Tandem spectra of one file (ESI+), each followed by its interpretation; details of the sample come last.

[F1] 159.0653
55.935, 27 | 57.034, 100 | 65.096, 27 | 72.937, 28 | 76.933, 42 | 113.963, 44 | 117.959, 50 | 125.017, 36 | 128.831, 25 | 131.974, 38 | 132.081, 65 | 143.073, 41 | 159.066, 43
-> Tentative composition C7H11O4+. A better scan would help confirm this. tR 1.9 min.

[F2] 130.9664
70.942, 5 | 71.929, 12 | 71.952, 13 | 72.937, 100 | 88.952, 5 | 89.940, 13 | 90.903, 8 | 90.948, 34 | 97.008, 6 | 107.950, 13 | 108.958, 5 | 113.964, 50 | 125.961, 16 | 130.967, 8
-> Reads as inorganic or metal-containing ion. tR 2.0 min.

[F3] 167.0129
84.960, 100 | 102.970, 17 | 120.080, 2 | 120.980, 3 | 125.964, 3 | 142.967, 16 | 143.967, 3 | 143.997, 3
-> Probably not a sample metabolite as such: calcium adduct ion, CaC5H7N2O2+. tR 2.0 min.

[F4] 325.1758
55.055, 5 C4H7+ | 107.060, 6 C6H7N2+ | 207.113, 60 C11H15N2O2+ | 219.892, 5 | 325.176, 100 C16H25N2O5+ precursor
-> Likely formula C16H24N2O5 ([M+H]+, ion C16H25N2O5+). A better scan would help confirm this. tR 2.0 min.

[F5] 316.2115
84.081, 5 C5H10N+ | 86.096, 4 C5H12N+ | 102.091, 100 C5H12NO+ | 103.985, 4 | 123.117, 22 C9H15+ | 125.134, 5 | 158.043, 6 | 316.211, 39 C16H30NO5+ precursor
-> Likely formula C16H29NO5 ([M+H]+, ion C16H30NO5+). Class: Fatty Acyls. tR 2.1 min.
Possible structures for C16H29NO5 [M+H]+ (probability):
- COC(=O)CCC(=O)OCCN1C(C)(C)CC(O)CC1(C)C: 0.11
- CC1(C)CC(OC(=O)CCCC(=O)O)CC(C)(C)N1CCO (in silico): 0.03
- COC(=O)CCC(=O)OC1CC(C)(C)N(CCO)C(C)(C)C1 (in silico): 0.03
- other: 0.83

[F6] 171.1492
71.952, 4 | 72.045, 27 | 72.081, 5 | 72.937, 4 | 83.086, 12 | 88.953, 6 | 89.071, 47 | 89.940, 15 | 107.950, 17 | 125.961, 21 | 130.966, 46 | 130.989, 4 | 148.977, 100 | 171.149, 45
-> Tentative composition C9H19N2O+. Some main peaks are unassigned, so the spectrum may be mixed. tR 2.1 min.

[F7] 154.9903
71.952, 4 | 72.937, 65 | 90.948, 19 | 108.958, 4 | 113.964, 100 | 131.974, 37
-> Reads as inorganic or metal-containing ion. tR 2.1 min.

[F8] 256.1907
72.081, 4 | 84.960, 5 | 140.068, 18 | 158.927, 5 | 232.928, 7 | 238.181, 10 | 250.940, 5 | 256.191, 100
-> Ion formula C14H26NO3+; adduct and structure open. A better scan would help confirm this. tR 2.1 min.

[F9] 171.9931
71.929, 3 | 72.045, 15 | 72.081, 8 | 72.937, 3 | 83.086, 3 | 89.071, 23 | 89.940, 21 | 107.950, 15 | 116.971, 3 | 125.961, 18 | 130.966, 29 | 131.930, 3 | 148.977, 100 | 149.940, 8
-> Reads as inorganic or metal-containing ion. tR 2.2 min.

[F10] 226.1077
54.031, 6 | 55.055, 16 C4H7+ | 65.069, 7 | 83.050, 8 C5H7O+ | 101.060, 27 C5H9O2+ | 126.055, 82 C6H8NO2+ | 157.061, 31 | 226.108, 100 C11H16NO4+ precursor
-> Tentative composition C11H16NO4+. tR 2.2 min.
Possible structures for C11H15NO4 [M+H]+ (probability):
- 5-(3-hydroxy-2-methyl-4-oxo-1-pyridinyl)pentanoic acid, Cc1c(O)c(=O)ccn1CCCCC(=O)O: 0.35
- other: 0.65

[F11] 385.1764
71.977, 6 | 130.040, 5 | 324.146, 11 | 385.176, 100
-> Tentative composition C21H25N2O5+. A better scan would help confirm this. tR 2.2 min.

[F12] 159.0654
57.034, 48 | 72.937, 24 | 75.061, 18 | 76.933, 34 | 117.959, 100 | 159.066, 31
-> Tentative composition C7H11O4+. A better scan would help confirm this. tR 2.3 min.

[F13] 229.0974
57.017, 4 | 70.065, 23 C4H8N+ | 86.097, 11 | 183.091, 96 C12H11N2+ (CH2O2 lost) | 229.097, 100 C13H13N2O2+ precursor
-> Tentative composition C13H13N2O2+. tR 2.3 min.
Possible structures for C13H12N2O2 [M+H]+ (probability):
- CC1=NC(C(=O)O)Cc2c1[nH]c1ccccc21: 0.32
- other: 0.68

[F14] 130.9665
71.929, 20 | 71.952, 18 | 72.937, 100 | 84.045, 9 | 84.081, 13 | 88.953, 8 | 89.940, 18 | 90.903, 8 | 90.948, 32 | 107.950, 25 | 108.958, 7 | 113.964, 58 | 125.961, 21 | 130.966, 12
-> Reads as inorganic or metal-containing ion. tR 2.3 min.

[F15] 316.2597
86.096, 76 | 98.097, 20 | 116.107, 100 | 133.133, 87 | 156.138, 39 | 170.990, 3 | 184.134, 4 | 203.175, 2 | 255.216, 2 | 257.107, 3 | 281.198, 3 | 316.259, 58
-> Candidate ion formulas, none certain: C16H34N3O3+ 0.61. Top candidate: [M+H]+ of C16H33N3O3. If C16H34N3O3+: fragments: 156.138 C9H18NO+, 133.133 C6H17N2O+, 116.107 C6H14NO+, 98.097 C6H12N+, 86.096 C5H12N+. tR 2.3 min.

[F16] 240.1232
60.057, 4 | 71.078, 4 | 126.055, 10 C6H8NO2+ | 194.117, 53 C11H16NO2+ (CH2O2 lost) | 236.005, 5 | 240.123, 100 C12H18NO4+ precursor
-> Likely formula C12H17NO4 ([M+H]+, ion C12H18NO4+). Class: Carboxylic acids and derivatives. tR 2.3 min.
Possible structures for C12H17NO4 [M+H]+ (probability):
- CCC(C(=O)O)N1C(=O)C2CCCCC2C1=O: 0.33
- other: 0.67

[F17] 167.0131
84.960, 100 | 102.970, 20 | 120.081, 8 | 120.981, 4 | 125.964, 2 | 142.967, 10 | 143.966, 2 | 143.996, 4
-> Probably not a sample metabolite as such: calcium adduct ion, CaC5H7N2O2+. tR 2.4 min.

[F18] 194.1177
58.066, 17 C3H8N+ | 107.049, 4 C7H7O+ (C4H9NO lost) | 135.044, 65 C8H7O2+ (C3H9N lost) | 136.047, 3 | 194.118, 100 C11H16NO2+ precursor
-> Tentatively (4-carboxyphenyl)methyl-trimethylazanium, C[N+](C)(C)Cc1ccc(C(=O)O)cc1 or a related isomer (C11H16NO2, [M]+). tR 2.4 min.
Possible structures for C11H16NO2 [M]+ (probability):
- (4-carboxyphenyl)methyl-trimethylazanium, C[N+](C)(C)Cc1ccc(C(=O)O)cc1: 0.35
- (3-carboxyphenyl)methyl-trimethylazanium, C[N+](C)(C)Cc1cccc(C(=O)O)c1: 0.06
- other: 0.59

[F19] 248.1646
101.060, 7 C5H9O2+ | 142.908, 5 | 148.112, 32 C10H14N+ | 248.165, 100 C15H22NO2+ precursor
-> Likely formula C15H21NO2 ([M+H]+, ion C15H22NO2+). tR 2.4 min.

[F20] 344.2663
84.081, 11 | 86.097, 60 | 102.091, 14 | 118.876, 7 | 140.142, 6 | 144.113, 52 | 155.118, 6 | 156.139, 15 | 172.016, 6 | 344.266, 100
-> Low-mass fragments fit 156.139 C9H18NO+, 155.118 C8H15N2O+, 144.113 C6H14N3O+, 102.091 C5H12NO+, 86.097 C5H12N+, 84.081 C5H10N+. Often a marker: 86.097 (leucine or isoleucine immonium), 84.081 (lysine or pipecolate immonium); isomers are possible. tR 2.5 min.

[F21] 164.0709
100.025, 2 | 113.882, 2 | 116.966, 1 | 118.065, 2 C8H8N+ (CH2O2 lost) | 119.085, 1 | 122.060, 11 C7H8NO+ (C2H2O lost) | 136.075, 3 C8H10NO+ (CO lost) | 139.982, 3 | 146.060, 2 C9H8NO+ (H2O lost) | 164.071, 100 C9H10NO2+ precursor
-> Likely formula C9H9NO2 ([M+H]+, ion C9H10NO2+). tR 2.5 min.
Possible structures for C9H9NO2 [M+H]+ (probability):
- 7-Hydroxy-3,4-dihydrocarbostyril, O=C1CCc2ccc(O)cc2N1: 0.05
- O=C1CCc2cc(O)ccc2N1: 0.03
- O=C1CCc2cccc(O)c2N1: 0.03
- other: 0.89

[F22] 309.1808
55.055, 5 C4H7+ | 209.128, 15 C11H17N2O2+ | 309.180, 100 C16H25N2O4+ precursor
-> Likely formula C16H24N2O4 ([M+H]+, ion C16H25N2O4+). tR 2.5 min.

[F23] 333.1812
110.060, 7 C6H8NO+ | 233.128, 30 C13H17N2O2+ | 315.117, 7 | 333.181, 100 C18H25N2O4+ precursor
-> Tentative composition C18H25N2O4+. tR 2.5 min.

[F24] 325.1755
55.055, 3 C4H7+ | 84.081, 4 C5H10N+ | 101.060, 4 C5H9O2+ | 146.092, 11 | 180.102, 27 C10H14NO2+ | 207.113, 6 C11H15N2O2+ | 221.275, 3 | 221.790, 3 | 225.124, 17 C11H17N2O3+ | 234.110, 3 | 307.165, 5 C16H23N2O4+ (H2O lost) | 308.031, 3 | 325.175, 100 C16H25N2O5+ precursor
-> Tentative composition C16H25N2O5+. A better scan would help confirm this. tR 2.5 min.

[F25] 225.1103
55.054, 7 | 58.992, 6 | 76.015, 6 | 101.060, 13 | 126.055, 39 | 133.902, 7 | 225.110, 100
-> Low-mass fragments fit 101.060 C5H9O2+, 55.054 C4H7+. tR 2.6 min.

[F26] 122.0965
72.937, 2 | 79.018, 3 | 79.054, 2 C6H7+ (C2H5N lost) | 88.023, 1 | 93.070, 4 C7H9+ (CH3N lost) | 94.065, 1 C6H8N+ (C2H4 lost) | 95.049, 2 | 97.008, 4 | 100.024, 3 | 105.070, 9 C8H9+ (NH3 lost) | 106.073, 1 | 107.073, 7 C7H9N+• | 116.966, 4 | 122.096, 100 C8H12N+ precursor
-> Likely formula C8H11N ([M+H]+, ion C8H12N+). A better scan would help confirm this. tR 2.6 min.
Possible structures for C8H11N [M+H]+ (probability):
- Phenethylamine, NCCc1ccccc1: 0.13
- 2,6-Xylidine, Cc1cccc(C)c1N: 0.05
- other: 0.82

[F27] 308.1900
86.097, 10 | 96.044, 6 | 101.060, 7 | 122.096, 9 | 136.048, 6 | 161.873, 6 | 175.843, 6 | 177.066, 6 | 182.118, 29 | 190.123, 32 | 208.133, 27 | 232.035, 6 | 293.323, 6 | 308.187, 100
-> Low-mass fragments fit 122.096 C8H12N+, 101.060 C5H9O2+, 96.044 C5H6NO+, 86.097 C5H12N+. Often a marker: 86.097 (leucine or isoleucine immonium); isomers are possible. tR 2.6 min.

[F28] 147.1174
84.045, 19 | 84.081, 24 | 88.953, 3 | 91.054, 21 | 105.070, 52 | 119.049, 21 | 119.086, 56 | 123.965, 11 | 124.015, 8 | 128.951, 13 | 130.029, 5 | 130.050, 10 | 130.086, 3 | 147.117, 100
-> Precursor loses C2H4 to 119.086, C3H6 to 105.070, C4H8 to 91.054. Low-mass fragments fit 119.086 C9H11+, 105.070 C8H9+, 91.054 C7H7+. Often a marker: 91.054 (benzyl or tropylium); isomers are possible. tR 2.6 min.

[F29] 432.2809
72.081, 2 | 84.081, 2 | 86.097, 3 | 87.044, 8 C4H7O2+ | 89.060, 100 C4H9O2+ | 107.070, 3 | 133.086, 65 C6H13O3+ | 177.113, 12 | 221.139, 2 | 329.803, 2 | 415.254, 9 C18H39O10+ (NH3 lost)
-> Likely Nonaethylene glycol, OCCOCCOCCOCCOCCOCCOCCOCCOCCO (C18H38O10, [M+NH4]+). tR 2.6 min.
Possible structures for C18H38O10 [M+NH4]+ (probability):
- Nonaethylene glycol, OCCOCCOCCOCCOCCOCCOCCOCCOCCO: 0.88
- other: 0.12

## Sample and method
Organism: Rattus
Mass spectrometer: Q Exactive
Preparation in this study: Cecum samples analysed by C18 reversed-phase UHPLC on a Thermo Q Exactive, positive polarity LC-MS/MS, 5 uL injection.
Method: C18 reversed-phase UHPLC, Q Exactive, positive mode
Material: cecum
Data set: SEED - Rat Cecum
Keywords: SEED, CMI, rat, cecum
